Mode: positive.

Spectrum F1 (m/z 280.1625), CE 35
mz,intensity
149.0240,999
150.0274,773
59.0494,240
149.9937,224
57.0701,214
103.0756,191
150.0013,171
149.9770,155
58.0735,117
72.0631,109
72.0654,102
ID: Composition C16H23O4+; not identified further. The selected precursor is its M+1 isotope peak. RT 1067 s.

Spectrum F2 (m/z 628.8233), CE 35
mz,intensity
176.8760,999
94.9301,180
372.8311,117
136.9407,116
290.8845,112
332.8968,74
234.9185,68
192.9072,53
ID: Reads as inorganic or metal-containing ion. Confidence 0.65. The spectrum may be mixed. RT 432 s.

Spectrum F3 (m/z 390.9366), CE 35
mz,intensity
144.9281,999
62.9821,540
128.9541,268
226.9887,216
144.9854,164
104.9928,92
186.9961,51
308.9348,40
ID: Reads as inorganic or metal-containing ion. Confidence 0.80. RT 437 s.

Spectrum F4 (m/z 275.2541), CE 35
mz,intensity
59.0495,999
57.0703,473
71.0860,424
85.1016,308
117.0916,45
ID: No confident match or formula. RT 970 s.

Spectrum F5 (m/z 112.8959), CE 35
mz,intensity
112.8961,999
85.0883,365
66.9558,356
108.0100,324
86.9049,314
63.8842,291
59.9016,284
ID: Reads as inorganic or metal-containing ion. Confidence 0.65. RT 1229 s.

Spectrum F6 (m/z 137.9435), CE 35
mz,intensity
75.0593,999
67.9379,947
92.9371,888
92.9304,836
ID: Reads as inorganic or metal-containing ion. Confidence 0.65. RT 427 s.

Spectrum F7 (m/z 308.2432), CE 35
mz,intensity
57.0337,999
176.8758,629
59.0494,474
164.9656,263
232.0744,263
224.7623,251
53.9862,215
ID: Tentative composition C15H34NO5+. Another ion of the same compound would help confirm this. Much of the strong signal is not assigned to this ion. RT 875 s.

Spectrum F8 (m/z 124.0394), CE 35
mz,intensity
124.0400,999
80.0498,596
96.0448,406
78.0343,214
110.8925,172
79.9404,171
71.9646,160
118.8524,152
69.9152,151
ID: Tentatively nicotinic acid, O=C(O)c1cccnc1 (C6H5NO2, [M+H]+). Likely class: Pyridines and derivatives. Confidence 0.61. RT 543 s.
Ranked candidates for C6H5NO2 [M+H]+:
nicotinic acid, O=C(O)c1cccnc1 61%
Isonicotinic acid, O=C(O)c1ccncc1 18%
other 21%
Annotated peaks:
m/z 124.0400 precursor
m/z 96.0448 C5H6NO+ loss of CO
m/z 80.0498 C5H6N+ loss of CO2
m/z 78.0343 C5H4N+ loss of CH2O2

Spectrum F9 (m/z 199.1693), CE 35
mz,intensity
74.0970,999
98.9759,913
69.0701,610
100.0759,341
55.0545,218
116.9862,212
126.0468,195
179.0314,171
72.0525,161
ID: Tentative composition C12H23O2+. Much of the strong signal is not assigned to this ion. The spectrum may be mixed. RT 1170 s.

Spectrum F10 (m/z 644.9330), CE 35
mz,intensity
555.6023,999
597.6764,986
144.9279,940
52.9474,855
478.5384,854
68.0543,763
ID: Reads as inorganic or metal-containing ion. Confidence 0.65. The spectrum may be mixed. RT 451 s.

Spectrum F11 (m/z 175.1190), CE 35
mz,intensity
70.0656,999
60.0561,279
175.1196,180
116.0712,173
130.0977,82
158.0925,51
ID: Tentatively Arginine, NC(N)=NCCCC(N)C(=O)O (C6H14N4O2, [M+H]+). Likely class: Carboxylic acids and derivatives. Confidence 0.68. RT 514 s.
Ranked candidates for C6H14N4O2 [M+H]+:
Arginine, NC(N)=NCCCC(N)C(=O)O 68%
other 32%
Annotated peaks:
m/z 175.1196 precursor
m/z 158.0925 C6H12N3O2+ loss of NH3
m/z 130.0977 C5H12N3O+ loss of CH3NO
m/z 116.0712 C5H10NO2+ loss of CH5N3
m/z 70.0656 C4H8N+ loss of C2H7N3O2

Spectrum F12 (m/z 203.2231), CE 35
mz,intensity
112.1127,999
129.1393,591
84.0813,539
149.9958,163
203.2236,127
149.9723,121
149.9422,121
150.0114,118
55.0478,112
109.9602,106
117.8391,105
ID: Composition C10H27N4+; not identified further. A better scan would help confirm this. Much of the strong signal is not assigned to this ion. RT 957 s.

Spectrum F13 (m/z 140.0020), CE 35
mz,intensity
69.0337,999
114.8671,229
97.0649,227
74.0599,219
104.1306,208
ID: Unassigned. RT 623 s.

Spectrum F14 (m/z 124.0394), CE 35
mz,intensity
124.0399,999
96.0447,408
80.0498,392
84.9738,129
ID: C6H6NO2+; most likely C6H5NO2 as [M+H]+. No structure assigned. Confidence 0.84. RT 474 s.
Ranked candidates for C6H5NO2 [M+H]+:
nicotinic acid, O=C(O)c1cccnc1 49%
Isonicotinic acid, O=C(O)c1ccncc1 21%
Picolinic acid, O=C(O)c1ccccn1 4%
other 26%
Annotated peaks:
m/z 124.0399 precursor
m/z 96.0447 C5H6NO+ loss of CO
m/z 80.0498 C5H6N+ loss of CO2

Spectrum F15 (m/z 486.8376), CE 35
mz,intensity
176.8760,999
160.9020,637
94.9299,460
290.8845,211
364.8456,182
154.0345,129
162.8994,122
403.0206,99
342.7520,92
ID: Reads as inorganic or metal-containing ion. Confidence 0.80. RT 432 s.

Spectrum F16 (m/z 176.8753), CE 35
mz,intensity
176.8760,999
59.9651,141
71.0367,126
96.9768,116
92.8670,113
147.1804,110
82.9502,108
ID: Reads as inorganic or metal-containing ion. Confidence 0.65. RT 534 s.

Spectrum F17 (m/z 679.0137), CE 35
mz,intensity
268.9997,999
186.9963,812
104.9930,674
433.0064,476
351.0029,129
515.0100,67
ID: Formula candidates: C18H20N2O24P+ (score 0.10, explains 96%). RT 447 s.

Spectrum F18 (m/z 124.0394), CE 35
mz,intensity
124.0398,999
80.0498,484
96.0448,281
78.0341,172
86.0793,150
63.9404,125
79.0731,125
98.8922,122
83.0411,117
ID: Tentatively nicotinic acid, O=C(O)c1cccnc1 (C6H5NO2, [M+H]+). Confidence 0.61. RT 589 s.
Ranked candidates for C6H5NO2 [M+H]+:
nicotinic acid, O=C(O)c1cccnc1 61%
Isonicotinic acid, O=C(O)c1ccncc1 19%
other 20%
Annotated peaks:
m/z 124.0398 precursor
m/z 96.0448 C5H6NO+ loss of CO
m/z 80.0498 C5H6N+ loss of CO2
m/z 78.0341 C5H4N+ loss of CH2O2

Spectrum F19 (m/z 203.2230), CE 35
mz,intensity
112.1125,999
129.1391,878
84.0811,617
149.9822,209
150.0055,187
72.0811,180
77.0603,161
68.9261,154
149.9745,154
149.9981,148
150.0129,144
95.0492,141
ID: C10H27N4+; most likely C10H26N4 as [M+H]+. No structure assigned. Much of the strong signal is not assigned to this ion. RT 849 s.

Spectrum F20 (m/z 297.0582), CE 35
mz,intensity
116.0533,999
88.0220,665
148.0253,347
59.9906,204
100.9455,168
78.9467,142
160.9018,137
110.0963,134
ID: Tentative composition C9H17N2O5S2+. Confidence 0.87. RT 1260 s.
Annotated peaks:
m/z 116.0533 C5H10NS+ loss of C4H7NO5S
m/z 110.0963 C7H12N+ loss of C2H5NO5S2
m/z 88.0220 C3H6NS+
m/z 59.9906 CH2NS+

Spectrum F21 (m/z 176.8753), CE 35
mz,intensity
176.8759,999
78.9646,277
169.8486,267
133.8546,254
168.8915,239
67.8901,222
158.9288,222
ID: Reads as inorganic or metal-containing ion. Confidence 0.65. RT 460 s.

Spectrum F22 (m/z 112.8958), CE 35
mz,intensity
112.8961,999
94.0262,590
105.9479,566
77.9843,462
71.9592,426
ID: Reads as inorganic or metal-containing ion. Confidence 0.65. RT 816 s.

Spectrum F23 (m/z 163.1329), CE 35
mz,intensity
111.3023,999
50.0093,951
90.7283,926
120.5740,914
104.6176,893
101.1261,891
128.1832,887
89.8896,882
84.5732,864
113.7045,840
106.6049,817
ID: Tentative composition C8H19O3+. Much of the strong signal is not assigned to this ion. RT 567 s.

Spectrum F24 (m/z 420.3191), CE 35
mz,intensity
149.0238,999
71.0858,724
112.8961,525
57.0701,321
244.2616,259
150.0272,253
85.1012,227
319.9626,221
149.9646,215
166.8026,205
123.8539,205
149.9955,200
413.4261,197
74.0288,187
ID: Composition C26H43O4+; not identified further. The selected precursor is its M+1 isotope peak. RT 955 s.

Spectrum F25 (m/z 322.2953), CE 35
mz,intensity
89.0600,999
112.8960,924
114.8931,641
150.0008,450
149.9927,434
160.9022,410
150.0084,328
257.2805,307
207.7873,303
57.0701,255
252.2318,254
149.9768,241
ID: No annotation. RT 893 s.

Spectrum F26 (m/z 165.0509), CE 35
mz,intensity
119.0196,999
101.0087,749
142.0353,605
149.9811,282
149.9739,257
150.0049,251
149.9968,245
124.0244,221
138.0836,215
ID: Reads as magnesium adduct ion (MgC6H9N2O2+). Confidence 0.65. RT 954 s.

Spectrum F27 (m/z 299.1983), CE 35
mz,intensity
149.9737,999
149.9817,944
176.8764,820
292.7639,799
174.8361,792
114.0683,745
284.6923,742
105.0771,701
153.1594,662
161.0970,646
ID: Composition C15H32KO3+; not identified further. Another ion of the same compound would help confirm this. Much of the strong signal is not assigned to this ion. RT 870 s.

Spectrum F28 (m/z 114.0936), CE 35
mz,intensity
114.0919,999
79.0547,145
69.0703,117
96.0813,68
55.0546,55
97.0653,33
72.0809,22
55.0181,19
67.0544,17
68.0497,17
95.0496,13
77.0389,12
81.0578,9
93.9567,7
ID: C6H12NO+; most likely C6H11NO as [M+H]+. No structure assigned. Confidence 0.84. RT 971 s.
Annotated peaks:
m/z 114.0919 precursor
m/z 97.0653 C6H9O+ loss of NH3
m/z 96.0813 C6H10N+ loss of H2O
m/z 79.0547 C6H7+ loss of H2O + NH3
m/z 72.0809 C4H10N+ loss of C2H2O
m/z 69.0703 C5H9+ loss of CH3NO
m/z 68.0497 C4H6N+ loss of C2H6O
m/z 67.0544 C5H7+ loss of CH5NO
m/z 55.0546 C4H7+ loss of C2H5NO
m/z 55.0181 C3H3O+ loss of C3H9N

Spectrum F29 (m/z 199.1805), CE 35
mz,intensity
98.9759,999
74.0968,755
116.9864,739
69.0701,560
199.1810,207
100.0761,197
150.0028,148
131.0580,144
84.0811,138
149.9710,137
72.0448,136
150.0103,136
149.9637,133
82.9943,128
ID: Tentative composition C11H23N2O+. Much of the strong signal is not assigned to this ion. The spectrum may be mixed. RT 815 s.

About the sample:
Sample origin: Vibrio cholerae
MS platform: Thermo Fusion Orbitrap
Sample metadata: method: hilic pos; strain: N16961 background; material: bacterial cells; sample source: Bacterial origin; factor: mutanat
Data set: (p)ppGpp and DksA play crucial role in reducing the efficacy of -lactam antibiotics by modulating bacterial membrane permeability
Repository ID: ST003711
